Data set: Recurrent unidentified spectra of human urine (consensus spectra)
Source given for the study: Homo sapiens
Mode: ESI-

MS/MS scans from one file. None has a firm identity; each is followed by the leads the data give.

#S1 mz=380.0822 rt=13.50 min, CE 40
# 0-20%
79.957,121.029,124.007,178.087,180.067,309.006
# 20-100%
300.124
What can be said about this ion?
Mass differences fit SO3 to 300.124. Formula candidates: C17H18NO7S- (score 0.74, explains 100%). The first would be C17H19NO7S as [M-H]-. If C17H18NO7S-: fragment formulas: 300.124 C17H18NO4-, 180.067 C9H10NO3-, 178.087 C10H12NO2-, 121.029 C7H5O2-. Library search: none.

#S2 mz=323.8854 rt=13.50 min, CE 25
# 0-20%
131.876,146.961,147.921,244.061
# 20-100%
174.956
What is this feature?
Likely inorganic or metal-containing ion.

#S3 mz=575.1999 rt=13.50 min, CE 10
# 0-20%
431.156 [C19H27O11-],473.167 [C21H29O12-]
# 20-100%
575.199 [C25H35O15- precursor]
Best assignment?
The ion is C25H35O15-.
Candidates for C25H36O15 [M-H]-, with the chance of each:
- CC(O)(CC(=O)O)CC(=O)OCC1OC(OCCc2ccc(O)cc2)C(OC2OCC(O)(CO)C2O)C(O)C1O 0.21
- CC(O)(CC(=O)O)CC(=O)Oc1ccc(CCOC2OC(CO)C(O)C(O)C2OC2OCC(O)(CO)C2O)cc1 0.08
- none of these 0.71

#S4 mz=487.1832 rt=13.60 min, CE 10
# 0-20%
113.024 [C5H5O3-],175.024 [C6H7O6-],418.922
# 20-100%
487.182 [C22H31O12- precursor]
Best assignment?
Ion C22H31O12-, likely [M-H]- of C22H32O12; structure open.

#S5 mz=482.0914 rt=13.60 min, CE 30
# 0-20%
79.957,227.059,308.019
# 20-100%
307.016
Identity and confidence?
Formula candidates: C24H20NO8S- (score 0.18, explains 100%); C16H24N3O10S2- (score 0.09, explains 100%). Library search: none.

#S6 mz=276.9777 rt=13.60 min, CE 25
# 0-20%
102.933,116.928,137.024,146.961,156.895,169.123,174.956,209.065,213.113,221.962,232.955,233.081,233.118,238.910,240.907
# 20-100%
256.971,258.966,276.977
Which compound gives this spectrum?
Likely inorganic or metal-containing ion.

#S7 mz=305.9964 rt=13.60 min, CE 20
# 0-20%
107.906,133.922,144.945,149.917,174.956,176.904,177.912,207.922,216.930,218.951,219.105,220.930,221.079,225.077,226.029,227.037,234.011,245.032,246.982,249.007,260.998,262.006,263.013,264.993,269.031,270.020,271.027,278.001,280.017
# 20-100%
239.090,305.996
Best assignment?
Probably not a sample metabolite as such: iron adduct ion, FeC10H15O5Cl-.

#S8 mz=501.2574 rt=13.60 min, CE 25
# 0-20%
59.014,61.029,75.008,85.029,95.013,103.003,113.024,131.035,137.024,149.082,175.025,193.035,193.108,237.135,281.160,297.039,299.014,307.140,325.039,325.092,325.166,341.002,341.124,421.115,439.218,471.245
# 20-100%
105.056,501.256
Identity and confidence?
Small ions: 113.024 C5H5O3-, 105.056 C4H9O3-, 95.013 C5H3O2-, 61.029 C2H5O2-, 59.014 C2H3O2-. Commonly read as 113.024 (hexuronic acid or hexose fragment), though other structures fit. Formula: undetermined. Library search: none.

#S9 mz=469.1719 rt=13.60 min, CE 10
# 0-20%
175.024 [C6H7O6-],401.181,451.161 [C22H27O10- (loss of H2O)]
# 20-100%
469.171 [C22H29O11- precursor]
Annotation?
Best ion formula, uncertain: C22H29O11-.

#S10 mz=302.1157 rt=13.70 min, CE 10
# 0-20%
113.024 [C5H5O3-],145.062 [C5H9N2O3-],166.924,175.025,234.912,256.971,284.104 [C15H14N3O3- (loss of H2O)]
# 20-100%
302.115 [C15H16N3O4- precursor]
Best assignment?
Best ion formula, uncertain: C15H16N3O4-. Likely class: Carboxylic acids and derivatives.
Candidates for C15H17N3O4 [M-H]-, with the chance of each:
- indol-3-ylacetylglutamine, NC(=O)CCC(NC(=O)Cc1c[nH]c2ccccc12)C(=O)O 0.43
- NC(=O)CCC(NC(=O)Cc1cc2ccccc2[nH]1)C(=O)O 0.08
- none of these 0.49

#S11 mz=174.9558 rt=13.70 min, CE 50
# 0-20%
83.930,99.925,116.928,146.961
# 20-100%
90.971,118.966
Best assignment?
Likely inorganic or metal-containing ion.

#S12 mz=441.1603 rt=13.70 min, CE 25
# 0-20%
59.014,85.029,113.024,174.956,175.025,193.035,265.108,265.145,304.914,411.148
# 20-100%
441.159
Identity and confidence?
Mass differences fit CH2O to 411.148. Small ions: 113.024 C5H5O3-, 85.029 C4H5O2-, 59.014 C2H3O2-. Commonly read as 113.024 (hexuronic acid or hexose fragment), though other structures fit. Formula: undetermined. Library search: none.

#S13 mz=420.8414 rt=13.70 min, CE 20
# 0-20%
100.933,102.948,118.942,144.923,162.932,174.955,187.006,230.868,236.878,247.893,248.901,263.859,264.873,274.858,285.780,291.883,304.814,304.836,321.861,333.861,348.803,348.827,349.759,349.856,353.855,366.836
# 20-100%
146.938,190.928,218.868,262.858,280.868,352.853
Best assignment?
Likely inorganic or metal-containing ion.

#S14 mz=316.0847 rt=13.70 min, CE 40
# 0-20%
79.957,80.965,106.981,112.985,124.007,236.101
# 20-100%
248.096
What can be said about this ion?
Formula candidates: C13H18NO6S- (score 0.11, explains 86%). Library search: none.

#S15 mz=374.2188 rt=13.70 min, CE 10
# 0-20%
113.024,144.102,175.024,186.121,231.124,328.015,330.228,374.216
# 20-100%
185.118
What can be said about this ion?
Formula candidates: C18H32NO7- (score 0.84, explains 78%). If C18H32NO7-: fragment formulas: 231.124 C11H19O5-, 185.118 C10H17O3-, 175.024 C6H7O6-, 144.102 C7H14NO2-, 113.024 C5H5O3-. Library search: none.
